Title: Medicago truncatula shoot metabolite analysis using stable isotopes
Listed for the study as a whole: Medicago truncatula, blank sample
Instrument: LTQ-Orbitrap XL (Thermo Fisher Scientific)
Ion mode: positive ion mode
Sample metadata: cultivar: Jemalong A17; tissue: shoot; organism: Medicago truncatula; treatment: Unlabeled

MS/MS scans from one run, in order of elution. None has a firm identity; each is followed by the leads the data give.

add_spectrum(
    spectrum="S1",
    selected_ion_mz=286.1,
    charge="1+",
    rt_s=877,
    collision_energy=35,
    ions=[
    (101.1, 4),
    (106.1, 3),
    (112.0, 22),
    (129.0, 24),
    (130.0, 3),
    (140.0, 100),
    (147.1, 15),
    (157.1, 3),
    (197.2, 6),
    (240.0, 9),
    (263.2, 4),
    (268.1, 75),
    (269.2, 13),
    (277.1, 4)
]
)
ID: Ion formula probably C12H20N3O5+. The call may need more than this one scan.

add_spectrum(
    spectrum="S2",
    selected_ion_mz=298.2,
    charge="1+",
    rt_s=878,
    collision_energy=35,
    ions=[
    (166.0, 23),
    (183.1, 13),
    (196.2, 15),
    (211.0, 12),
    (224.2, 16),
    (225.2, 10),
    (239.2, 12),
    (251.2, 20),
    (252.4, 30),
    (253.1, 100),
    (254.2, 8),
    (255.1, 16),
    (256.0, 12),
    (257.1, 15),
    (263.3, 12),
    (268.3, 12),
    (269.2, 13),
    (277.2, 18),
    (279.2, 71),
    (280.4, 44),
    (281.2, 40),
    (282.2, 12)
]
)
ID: Ion formula probably C12H28NO7+. The call may need more than this one scan.

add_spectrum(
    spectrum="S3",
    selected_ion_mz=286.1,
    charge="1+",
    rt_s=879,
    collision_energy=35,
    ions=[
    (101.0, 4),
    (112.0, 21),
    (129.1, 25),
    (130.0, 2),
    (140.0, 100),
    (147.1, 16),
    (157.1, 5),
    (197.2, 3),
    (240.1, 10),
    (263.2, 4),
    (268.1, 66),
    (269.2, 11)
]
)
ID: Ion formula probably C12H20N3O5+. The call may need more than this one scan.

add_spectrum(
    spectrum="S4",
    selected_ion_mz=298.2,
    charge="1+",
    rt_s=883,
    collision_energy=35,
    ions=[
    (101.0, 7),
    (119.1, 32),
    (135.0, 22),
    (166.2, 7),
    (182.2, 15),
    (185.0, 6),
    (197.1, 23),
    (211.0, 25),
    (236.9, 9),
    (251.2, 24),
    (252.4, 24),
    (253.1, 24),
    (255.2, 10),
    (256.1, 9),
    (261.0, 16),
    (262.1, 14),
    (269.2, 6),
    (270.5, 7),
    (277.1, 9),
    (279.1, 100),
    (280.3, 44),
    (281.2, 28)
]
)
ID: Ion formula probably C12H28NO7+. The call may need more than this one scan.

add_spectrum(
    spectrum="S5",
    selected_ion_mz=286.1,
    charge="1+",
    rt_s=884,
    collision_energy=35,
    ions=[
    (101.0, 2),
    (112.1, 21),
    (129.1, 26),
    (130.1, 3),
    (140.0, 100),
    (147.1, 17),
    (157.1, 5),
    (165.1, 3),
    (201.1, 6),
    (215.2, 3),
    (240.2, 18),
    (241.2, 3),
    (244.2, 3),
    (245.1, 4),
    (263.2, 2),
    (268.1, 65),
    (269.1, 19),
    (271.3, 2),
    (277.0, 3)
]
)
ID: Ion formula probably C12H20N3O5+. The call may need more than this one scan.

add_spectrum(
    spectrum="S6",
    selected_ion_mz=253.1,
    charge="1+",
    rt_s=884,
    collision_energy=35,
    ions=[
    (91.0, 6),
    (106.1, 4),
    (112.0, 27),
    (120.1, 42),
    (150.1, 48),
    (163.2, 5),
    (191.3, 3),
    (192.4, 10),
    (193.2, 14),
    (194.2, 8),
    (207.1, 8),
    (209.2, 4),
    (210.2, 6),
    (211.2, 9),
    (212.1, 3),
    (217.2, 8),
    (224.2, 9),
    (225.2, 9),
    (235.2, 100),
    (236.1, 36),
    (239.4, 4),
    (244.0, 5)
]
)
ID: Ion formula probably C10H21O7+. The call may need more than this one scan.

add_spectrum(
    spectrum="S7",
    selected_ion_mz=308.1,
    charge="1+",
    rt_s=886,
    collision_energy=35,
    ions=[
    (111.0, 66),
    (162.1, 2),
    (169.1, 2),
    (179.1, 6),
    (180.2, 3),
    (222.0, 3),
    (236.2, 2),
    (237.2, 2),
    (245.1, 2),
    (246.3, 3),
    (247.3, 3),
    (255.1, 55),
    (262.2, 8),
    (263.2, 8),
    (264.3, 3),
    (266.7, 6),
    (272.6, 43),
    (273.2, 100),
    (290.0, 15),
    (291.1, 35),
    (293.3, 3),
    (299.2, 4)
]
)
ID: Ion formula probably C12H22NO8+. The call may need more than this one scan.

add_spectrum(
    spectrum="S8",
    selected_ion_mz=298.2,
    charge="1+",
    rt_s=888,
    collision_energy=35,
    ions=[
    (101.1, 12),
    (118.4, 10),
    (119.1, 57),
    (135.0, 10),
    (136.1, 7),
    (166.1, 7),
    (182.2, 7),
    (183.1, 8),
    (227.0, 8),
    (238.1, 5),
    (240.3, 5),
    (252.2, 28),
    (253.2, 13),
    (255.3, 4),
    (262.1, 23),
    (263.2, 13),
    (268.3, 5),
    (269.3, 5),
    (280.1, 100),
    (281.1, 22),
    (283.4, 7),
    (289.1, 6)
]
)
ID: Ion formula probably C12H28NO7+. The call may need more than this one scan.

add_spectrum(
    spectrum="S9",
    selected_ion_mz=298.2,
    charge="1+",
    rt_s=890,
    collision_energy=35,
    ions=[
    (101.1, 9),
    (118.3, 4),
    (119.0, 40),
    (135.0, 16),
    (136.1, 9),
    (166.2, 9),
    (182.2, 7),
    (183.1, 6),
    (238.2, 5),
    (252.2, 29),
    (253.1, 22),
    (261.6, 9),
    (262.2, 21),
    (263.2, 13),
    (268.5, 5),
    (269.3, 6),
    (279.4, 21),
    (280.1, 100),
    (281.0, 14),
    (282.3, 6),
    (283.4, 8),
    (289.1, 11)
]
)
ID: Ion formula probably C12H28NO7+. The call may need more than this one scan.

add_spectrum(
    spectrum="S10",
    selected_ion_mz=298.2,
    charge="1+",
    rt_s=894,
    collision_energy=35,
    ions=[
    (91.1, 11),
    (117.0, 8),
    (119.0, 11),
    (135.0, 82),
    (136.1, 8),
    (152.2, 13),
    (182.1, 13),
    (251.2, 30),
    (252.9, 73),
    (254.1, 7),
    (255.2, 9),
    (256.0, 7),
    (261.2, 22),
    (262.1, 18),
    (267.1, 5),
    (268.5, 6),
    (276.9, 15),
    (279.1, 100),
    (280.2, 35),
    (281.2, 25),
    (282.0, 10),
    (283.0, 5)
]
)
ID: Ion formula probably C12H28NO7+. The call may need more than this one scan.

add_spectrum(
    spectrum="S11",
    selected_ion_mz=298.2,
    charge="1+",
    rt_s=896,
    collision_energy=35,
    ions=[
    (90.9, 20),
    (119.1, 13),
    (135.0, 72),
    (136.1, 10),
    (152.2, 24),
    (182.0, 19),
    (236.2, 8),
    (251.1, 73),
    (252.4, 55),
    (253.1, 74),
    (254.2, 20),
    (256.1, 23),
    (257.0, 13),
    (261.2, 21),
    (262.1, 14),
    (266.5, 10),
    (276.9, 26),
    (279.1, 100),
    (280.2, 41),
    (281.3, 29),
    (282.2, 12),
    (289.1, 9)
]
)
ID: Ion formula probably C12H28NO7+. The call may need more than this one scan.

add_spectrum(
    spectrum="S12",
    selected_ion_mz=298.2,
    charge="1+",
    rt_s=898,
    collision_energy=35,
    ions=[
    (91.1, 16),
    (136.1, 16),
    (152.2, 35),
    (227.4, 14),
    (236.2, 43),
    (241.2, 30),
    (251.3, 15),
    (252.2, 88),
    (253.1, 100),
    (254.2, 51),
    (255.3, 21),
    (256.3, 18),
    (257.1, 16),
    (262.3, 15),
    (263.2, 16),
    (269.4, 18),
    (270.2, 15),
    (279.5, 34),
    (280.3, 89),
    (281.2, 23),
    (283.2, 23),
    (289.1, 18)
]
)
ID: Ion formula probably C12H28NO7+. The call may need more than this one scan.

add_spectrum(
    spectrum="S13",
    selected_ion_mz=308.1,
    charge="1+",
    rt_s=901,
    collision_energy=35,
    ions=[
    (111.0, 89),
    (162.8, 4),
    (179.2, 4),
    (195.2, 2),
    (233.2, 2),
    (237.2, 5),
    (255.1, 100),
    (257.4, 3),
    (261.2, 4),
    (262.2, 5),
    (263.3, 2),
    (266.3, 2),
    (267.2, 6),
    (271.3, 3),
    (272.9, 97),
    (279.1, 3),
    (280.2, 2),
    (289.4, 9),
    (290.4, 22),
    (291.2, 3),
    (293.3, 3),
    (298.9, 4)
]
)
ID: Ion formula probably C12H22NO8+. The call may need more than this one scan.

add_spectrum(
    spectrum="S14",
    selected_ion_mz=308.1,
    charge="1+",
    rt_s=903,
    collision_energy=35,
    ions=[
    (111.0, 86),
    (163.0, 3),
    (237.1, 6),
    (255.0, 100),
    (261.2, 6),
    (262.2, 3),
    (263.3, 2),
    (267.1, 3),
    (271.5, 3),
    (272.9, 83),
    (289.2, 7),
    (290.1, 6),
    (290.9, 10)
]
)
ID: Ion formula probably C12H22NO8+. The call may need more than this one scan.

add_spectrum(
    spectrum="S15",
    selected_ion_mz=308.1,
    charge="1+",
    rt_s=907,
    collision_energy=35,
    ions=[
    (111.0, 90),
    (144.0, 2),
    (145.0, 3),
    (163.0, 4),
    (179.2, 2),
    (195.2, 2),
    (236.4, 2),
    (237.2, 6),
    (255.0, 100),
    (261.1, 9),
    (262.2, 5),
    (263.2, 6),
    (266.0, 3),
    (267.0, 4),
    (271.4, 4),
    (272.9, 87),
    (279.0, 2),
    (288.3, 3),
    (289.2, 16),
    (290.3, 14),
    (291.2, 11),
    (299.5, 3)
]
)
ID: Ion formula probably C12H22NO8+. The call may need more than this one scan.

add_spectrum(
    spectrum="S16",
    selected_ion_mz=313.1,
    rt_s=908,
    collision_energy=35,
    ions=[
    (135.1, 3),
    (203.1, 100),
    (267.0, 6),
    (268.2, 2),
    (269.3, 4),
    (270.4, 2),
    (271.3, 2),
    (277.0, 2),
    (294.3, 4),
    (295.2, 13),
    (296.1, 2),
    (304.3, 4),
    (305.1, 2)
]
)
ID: Ion formula probably C12H18NaO8+. The call may need more than this one scan.

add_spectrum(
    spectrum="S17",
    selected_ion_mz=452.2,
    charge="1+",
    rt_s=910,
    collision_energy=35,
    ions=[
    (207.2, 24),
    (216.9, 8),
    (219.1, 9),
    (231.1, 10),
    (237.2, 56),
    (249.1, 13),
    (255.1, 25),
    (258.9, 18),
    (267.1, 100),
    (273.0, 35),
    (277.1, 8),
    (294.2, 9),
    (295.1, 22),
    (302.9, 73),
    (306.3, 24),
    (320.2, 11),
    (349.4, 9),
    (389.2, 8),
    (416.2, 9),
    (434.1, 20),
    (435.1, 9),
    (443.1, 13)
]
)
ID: Ion formula probably C18H30NO12+. The call may need more than this one scan.

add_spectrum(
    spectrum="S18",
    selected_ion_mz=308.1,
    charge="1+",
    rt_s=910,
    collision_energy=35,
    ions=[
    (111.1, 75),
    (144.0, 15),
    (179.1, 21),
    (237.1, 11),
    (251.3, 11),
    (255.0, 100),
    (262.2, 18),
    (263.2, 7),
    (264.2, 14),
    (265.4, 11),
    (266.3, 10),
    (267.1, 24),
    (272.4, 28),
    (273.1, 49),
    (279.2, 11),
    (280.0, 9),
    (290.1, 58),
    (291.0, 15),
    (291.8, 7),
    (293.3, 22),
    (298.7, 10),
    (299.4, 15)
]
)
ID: Ion formula probably C12H22NO8+. The call may need more than this one scan.

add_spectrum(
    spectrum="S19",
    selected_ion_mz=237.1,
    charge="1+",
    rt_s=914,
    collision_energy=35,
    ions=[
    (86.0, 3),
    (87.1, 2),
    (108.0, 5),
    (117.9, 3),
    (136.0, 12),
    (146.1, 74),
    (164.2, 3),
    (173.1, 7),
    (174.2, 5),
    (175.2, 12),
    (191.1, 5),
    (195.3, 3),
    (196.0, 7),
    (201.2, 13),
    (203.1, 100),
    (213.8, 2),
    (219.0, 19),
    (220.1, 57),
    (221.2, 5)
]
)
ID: Ion formula probably C11H13N2O4+. The call may need more than this one scan.

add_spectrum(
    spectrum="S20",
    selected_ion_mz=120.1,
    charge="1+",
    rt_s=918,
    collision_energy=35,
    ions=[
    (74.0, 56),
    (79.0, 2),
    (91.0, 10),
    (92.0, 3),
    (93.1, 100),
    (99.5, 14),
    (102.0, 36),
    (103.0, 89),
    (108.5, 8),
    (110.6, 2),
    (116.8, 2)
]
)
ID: Ion formula probably C8H10N+. The call may need more than this one scan.

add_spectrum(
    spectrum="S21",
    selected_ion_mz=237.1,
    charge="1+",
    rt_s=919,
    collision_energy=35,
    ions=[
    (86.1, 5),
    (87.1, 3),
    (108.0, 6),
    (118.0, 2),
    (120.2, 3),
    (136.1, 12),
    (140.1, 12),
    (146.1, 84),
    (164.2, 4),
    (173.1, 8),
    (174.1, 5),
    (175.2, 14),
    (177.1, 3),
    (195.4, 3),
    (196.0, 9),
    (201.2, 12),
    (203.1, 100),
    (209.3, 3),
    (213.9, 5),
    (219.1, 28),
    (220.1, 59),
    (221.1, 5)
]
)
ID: Ion formula probably C11H13N2O4+. The call may need more than this one scan.

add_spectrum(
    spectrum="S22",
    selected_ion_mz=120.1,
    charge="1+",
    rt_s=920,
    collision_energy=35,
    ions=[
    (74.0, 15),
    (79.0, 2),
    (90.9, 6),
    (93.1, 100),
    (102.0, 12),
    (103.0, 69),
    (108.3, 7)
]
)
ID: Ion formula probably C8H10N+. The call may need more than this one scan.
